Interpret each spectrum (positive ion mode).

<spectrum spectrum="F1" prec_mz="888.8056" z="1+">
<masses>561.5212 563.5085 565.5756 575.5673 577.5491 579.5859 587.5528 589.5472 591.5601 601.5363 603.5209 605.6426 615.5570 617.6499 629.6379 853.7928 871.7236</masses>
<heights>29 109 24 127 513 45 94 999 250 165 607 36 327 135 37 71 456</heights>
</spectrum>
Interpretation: Tentative composition C56H106NO6+. Observed at 1689 s.
Peaks:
563.5085 C36H67O4+
589.5472 C38H71NO3+•
615.5570 C37H75O6+

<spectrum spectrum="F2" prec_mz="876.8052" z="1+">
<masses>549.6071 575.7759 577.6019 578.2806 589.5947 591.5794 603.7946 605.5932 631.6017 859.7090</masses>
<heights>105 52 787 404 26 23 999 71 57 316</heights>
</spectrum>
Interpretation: Tentative composition C55H106NO6+. Observed at 1691 s.

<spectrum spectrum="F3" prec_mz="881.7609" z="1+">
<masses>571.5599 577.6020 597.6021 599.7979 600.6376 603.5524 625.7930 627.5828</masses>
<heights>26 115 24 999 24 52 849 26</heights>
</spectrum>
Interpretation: Ion formula C55H102NaO6+; adduct and structure open. This scan alone may not settle the call. Much of the strong signal is not assigned to this ion. Observed at 1693 s.

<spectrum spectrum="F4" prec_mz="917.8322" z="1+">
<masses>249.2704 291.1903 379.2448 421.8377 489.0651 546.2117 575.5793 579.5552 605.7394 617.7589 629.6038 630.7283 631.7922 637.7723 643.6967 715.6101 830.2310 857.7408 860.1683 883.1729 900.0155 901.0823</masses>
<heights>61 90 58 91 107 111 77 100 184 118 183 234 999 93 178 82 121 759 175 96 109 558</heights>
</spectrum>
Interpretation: Tentative composition C57H109N2O6+. Another ion of the same compound would help confirm this. Observed at 1694 s.

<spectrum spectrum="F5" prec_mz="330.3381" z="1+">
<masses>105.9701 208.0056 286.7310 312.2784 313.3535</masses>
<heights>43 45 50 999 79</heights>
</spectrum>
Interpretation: Tentative composition C20H44NO2+. Much of the strong signal is not assigned to this ion. Observed at 1698 s.

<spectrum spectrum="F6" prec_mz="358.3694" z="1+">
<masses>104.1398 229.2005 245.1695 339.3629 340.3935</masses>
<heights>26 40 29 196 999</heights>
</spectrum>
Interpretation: Ion formula C22H48NO2+; adduct and structure open. This scan alone may not settle the call. Much of the strong signal is not assigned to this ion. Observed at 1699 s.

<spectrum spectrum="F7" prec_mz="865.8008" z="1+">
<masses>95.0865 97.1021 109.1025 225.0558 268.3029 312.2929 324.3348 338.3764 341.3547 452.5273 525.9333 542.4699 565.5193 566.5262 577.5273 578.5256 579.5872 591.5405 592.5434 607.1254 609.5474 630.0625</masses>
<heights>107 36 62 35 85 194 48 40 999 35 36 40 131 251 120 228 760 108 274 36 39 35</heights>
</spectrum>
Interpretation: Tentative composition C53H105N2O6+. This scan alone may not settle the call. Observed at 1699 s.
Peaks:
95.0865 C7H11+
109.1025 C8H13+
341.3547 C21H45N2O+
579.5872 C37H75N2O2+

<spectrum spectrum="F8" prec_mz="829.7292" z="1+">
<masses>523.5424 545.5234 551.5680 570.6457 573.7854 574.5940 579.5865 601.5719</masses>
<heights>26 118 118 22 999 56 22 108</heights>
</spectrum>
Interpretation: Ion formula C51H98NaO6+; adduct and structure open. This scan alone may not settle the call. Much of the strong signal is not assigned to this ion. Observed at 1701 s.

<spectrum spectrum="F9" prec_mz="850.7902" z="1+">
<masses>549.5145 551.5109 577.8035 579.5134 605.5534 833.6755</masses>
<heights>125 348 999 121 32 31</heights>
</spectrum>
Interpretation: Tentative composition C53H104NO6+. Much of the strong signal is not assigned to this ion. Observed at 1702 s.

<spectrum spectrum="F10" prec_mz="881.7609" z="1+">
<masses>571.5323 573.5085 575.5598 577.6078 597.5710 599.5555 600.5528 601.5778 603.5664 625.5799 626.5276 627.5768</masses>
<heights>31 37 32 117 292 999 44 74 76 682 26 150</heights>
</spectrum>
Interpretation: Ion formula C55H102NaO6+; adduct and structure open. This scan alone may not settle the call. Observed at 1702 s.

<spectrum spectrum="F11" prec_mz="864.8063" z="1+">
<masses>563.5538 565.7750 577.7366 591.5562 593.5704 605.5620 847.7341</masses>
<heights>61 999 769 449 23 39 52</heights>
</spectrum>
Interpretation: Tentative composition C54H106NO6+. Observed at 1704 s.

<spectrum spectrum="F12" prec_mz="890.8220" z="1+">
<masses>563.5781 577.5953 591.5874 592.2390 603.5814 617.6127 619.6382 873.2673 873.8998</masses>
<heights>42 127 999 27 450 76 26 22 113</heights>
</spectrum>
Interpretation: Tentative composition C56H108NO6+. This scan alone may not settle the call. Observed at 1704 s.

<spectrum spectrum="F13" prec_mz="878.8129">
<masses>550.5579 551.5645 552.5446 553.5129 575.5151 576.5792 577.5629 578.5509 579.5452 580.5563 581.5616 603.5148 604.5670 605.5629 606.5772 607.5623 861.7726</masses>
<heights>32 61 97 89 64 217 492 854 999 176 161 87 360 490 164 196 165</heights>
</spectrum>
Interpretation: Ion formula C55H106NO6+; adduct and structure open. What was isolated is the M+2 isotope of that ion. Observed at 1704 s.

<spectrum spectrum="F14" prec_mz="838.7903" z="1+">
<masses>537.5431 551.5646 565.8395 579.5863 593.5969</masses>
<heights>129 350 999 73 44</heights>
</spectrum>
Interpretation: Tentative composition C52H104NO6+. Much of the strong signal is not assigned to this ion. Observed at 1706 s.

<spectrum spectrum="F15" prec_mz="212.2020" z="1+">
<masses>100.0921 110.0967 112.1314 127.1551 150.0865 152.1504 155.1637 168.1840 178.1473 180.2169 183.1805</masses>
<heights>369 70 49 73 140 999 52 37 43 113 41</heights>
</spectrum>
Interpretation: Tentative composition C13H26NO+. Much of the strong signal is not assigned to this ion. Observed at 1706 s.

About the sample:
Source: Homo sapiens
Mass spectrometer: LTQ Orbitrap Velos
Material: cells
Treatment: viral protein NSP2 plasmid
Strain: HEK293T
Time: 48 h
Study: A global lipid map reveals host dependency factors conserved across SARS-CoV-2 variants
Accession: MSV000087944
